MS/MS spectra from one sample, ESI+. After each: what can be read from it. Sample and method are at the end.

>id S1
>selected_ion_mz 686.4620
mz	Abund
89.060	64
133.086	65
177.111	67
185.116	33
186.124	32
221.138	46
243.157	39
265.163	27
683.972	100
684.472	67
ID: Small ions: 133.086 C6H13O3+, 89.060 C4H9O2+. It comes off at 7.9 min.

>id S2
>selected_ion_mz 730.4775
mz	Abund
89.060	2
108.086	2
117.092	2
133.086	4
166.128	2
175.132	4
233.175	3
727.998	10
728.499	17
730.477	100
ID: Small ions: 133.086 C6H13O3+. It comes off at 7.9 min.

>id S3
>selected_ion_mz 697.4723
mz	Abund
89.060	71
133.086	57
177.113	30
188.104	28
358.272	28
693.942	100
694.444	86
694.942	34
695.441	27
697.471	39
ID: Small ions: 133.086 C6H13O3+, 89.060 C4H9O2+. It comes off at 7.9 min.
